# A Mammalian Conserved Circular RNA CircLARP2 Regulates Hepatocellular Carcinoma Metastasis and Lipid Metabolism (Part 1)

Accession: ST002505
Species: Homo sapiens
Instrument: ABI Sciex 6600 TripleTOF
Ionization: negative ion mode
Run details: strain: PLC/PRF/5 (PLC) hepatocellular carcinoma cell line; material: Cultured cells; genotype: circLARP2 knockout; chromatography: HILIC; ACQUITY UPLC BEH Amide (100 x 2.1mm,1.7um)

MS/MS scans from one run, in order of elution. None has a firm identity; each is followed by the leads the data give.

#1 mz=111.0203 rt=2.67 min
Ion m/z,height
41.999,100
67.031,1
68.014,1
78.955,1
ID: Tentatively Uracil, O=c1cc[nH]c(=O)[nH]1 (C4H4N2O2, [M-H]-). (p = 0.52).
Chance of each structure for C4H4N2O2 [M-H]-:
- Uracil, O=c1cc[nH]c(=O)[nH]1: 52%
- 5-methylimidazole-2,4-dione, CC1=NC(=O)NC1=O: 5%
- none of these: 43%

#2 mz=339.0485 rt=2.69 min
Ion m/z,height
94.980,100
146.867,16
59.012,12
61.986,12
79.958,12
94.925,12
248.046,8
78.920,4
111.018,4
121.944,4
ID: Reads as inorganic or metal-containing ion. (p = 0.65)

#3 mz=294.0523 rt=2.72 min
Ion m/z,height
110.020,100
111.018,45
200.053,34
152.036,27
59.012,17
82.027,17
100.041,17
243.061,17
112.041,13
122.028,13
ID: Fragments with one fitting formula: 100.041 C4H6NO2-. Formula: undetermined. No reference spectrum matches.

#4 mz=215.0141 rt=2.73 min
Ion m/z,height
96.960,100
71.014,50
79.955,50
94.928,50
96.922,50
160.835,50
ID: Reads as inorganic or metal-containing ion. (p = 0.65)

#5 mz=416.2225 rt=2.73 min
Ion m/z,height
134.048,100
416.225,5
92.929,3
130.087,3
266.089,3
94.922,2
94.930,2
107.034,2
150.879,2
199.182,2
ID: Ranked ion formulas (unconfirmed): C19H34N3O5S-, score 0.09. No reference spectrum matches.

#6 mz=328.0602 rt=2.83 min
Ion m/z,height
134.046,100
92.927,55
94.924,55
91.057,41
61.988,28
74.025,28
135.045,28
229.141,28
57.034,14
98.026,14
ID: Fragments with one fitting formula: 74.025 C2H4NO2-, 57.034 C3H5O-. Formula: undetermined. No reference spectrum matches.

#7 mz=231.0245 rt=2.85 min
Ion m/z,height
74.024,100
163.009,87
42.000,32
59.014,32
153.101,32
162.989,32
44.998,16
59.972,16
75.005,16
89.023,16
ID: Fragments with one fitting formula: 89.023 C3H5O3-, 74.024 C2H4NO2-, 59.014 C2H3O2-. Formula: undetermined. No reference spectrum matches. The spectrum may be mixed.

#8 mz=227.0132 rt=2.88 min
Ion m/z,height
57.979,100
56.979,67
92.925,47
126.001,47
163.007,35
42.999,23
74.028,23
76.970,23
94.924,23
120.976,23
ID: Main product ions: 126.001 C5H4NOS-, 76.970 CHO2S-, 56.979 C2HS-. Best ion formula, uncertain: C8H7N2O4S-.

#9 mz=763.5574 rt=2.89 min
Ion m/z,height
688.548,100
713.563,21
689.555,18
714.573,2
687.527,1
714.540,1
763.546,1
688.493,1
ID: Mass differences fit C2H2O3 to 689.555. Best ion formula, uncertain: C40H80N2O9P-.

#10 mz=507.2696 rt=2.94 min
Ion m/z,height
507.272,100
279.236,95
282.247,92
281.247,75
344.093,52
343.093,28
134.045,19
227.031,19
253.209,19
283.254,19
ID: Main product ions: 281.247 C18H33O2-, 227.031 C6H12O7P-. Best ion formula, uncertain: C24H44O9P-.

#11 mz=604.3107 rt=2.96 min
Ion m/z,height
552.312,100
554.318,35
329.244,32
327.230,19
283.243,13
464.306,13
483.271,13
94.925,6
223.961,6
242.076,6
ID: Best ion formula, uncertain: C30H50ClNO7P-. What was isolated is the M+2 isotope of that ion.

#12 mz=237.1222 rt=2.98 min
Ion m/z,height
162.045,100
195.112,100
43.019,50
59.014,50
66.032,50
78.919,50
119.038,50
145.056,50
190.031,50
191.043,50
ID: Mass differences fit C2H2O to 195.112. Fragments with one fitting formula: 59.014 C2H3O2-, 43.019 C2H3O-. Formula: undetermined. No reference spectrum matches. The spectrum may be mixed.

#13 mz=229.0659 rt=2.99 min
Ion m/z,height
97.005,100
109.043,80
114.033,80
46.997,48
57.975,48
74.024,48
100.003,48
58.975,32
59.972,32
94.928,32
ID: Fragments with one fitting formula: 100.003 C3H2NO3-, 74.024 C2H4NO2-. Formula: undetermined. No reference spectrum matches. The spectrum may be mixed.

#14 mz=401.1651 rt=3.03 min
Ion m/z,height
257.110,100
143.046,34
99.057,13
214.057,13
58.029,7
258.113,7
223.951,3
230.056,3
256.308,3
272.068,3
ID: Fragments with one fitting formula: 143.046 C5H7N2O3-, 99.057 C4H7N2O-, 58.029 C2H4NO-. Ranked ion formulas (unconfirmed): C20H25N4O3S-, score 0.33. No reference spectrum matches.

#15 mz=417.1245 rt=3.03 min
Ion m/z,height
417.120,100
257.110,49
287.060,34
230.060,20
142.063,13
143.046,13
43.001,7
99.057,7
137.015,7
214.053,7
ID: Fragments with one fitting formula: 143.046 C5H7N2O3-, 99.057 C4H7N2O-. Ranked ion formulas (unconfirmed): C17H26N2O6PS-, score 0.12; C19H21N4O5S-, score 0.10. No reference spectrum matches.

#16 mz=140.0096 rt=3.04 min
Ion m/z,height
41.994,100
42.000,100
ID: Best ion formula, uncertain: C4H2N3O3-. This scan alone may not settle the call.

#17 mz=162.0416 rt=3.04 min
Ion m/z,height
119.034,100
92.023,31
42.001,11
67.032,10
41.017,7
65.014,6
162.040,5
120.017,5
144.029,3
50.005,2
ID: Best ion formula, uncertain: C6H4N5O-. Another ion of the same compound would help confirm this. Some main peaks are unassigned, so the spectrum may be mixed.

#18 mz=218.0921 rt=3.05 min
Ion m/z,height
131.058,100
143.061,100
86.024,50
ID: Mass differences fit C2H5NO2 to 143.061. Best ion formula, uncertain: C11H12N3O2-. This scan alone may not settle the call. (p = 0.58)

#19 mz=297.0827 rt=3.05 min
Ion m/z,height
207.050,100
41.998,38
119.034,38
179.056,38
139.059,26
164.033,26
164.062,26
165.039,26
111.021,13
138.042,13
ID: Ranked ion formulas (unconfirmed): C11H13N4O6-, score 0.14. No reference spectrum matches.

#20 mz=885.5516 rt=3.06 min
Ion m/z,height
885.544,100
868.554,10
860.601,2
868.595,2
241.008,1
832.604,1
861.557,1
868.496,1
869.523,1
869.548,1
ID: Best ion formula, uncertain: C47H82O13P-.

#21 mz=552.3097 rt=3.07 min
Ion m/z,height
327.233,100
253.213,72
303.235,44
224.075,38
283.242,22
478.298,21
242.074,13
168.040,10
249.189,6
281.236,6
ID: C29H47NO7P-; most likely C29H48NO7P as [M-H]-. No structure assigned. Class: Glycerophospholipids. This scan alone may not settle the call. (p = 0.90).
Chance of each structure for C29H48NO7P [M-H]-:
- CCC=CCC=CCC=CCC=CCC=CCC=CCCC(=O)OCC(O)COP(=O)(O)OCCN(C)C (in silico): 12%
- none of these: 88%

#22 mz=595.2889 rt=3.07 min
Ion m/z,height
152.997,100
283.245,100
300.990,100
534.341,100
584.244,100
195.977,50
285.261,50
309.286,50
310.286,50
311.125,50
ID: Best ion formula, uncertain: C27H48O12P-. The spectrum may be mixed.

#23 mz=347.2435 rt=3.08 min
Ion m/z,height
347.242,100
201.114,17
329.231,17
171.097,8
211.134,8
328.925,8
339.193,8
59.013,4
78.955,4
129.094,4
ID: Mass differences fit H2O to 329.231. Best ion formula, uncertain: C18H35O6-.

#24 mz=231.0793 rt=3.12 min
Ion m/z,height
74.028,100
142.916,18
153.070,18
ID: Best ion formula, uncertain: C9H15N2O3S-. This scan alone may not settle the call. Some main peaks are unassigned, so the spectrum may be mixed.

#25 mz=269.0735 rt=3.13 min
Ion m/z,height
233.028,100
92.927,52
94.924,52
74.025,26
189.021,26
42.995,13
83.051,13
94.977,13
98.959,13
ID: Fragments with one fitting formula: 74.025 C2H4NO2-. Formula: undetermined. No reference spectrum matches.

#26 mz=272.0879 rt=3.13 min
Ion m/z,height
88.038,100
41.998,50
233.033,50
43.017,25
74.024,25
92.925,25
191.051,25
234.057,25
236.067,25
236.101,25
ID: Mass differences fit 2 H2O to 236.067. Best ion formula, uncertain: C8H19NO7P-. May be an in-source fragment.

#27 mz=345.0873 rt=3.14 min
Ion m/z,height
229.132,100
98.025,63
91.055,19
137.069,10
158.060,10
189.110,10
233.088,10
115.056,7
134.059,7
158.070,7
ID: Fragments with one fitting formula: 115.056 C9H7-, 98.025 C4H4NO2-, 91.055 C7H7-. Formula: undetermined. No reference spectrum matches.

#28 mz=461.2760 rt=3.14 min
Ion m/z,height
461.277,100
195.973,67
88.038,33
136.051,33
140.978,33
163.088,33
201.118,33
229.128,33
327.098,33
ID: Assigned ions: 163.088 C9H11N2O-, 136.051 C6H6N3O-. Best ion formula, uncertain: C24H37N4O5-.

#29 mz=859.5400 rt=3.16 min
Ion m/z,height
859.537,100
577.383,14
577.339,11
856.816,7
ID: Tentatively the lipid PI 36:3 (C45H81O13P, [M-H]-). This scan alone may not settle the call. (p = 0.67)

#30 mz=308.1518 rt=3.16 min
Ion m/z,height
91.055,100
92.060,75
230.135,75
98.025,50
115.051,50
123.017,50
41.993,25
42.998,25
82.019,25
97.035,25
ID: Fragments with one fitting formula: 98.025 C4H4NO2-, 91.055 C7H7-. Formula: undetermined. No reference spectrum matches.

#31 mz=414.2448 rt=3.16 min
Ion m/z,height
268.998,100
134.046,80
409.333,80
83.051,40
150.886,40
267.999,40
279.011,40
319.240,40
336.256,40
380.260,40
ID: Fragments with one fitting formula: 83.051 C5H7O-. Formula: undetermined. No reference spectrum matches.

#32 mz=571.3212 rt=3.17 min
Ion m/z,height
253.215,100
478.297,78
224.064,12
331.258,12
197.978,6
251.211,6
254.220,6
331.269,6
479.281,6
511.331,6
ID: Ranked ion formulas (unconfirmed): C32H47N2O5S-, score 0.08. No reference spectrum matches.

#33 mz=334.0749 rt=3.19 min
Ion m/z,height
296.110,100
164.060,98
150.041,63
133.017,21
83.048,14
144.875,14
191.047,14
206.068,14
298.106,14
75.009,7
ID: Fragments with one fitting formula: 75.009 C2H3O3-. Formula: undetermined. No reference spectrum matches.

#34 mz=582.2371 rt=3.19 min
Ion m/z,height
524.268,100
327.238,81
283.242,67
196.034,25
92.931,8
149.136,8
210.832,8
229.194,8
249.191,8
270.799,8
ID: Ranked ion formulas (unconfirmed): C35H37FN3S2-, score 0.23. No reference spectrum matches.
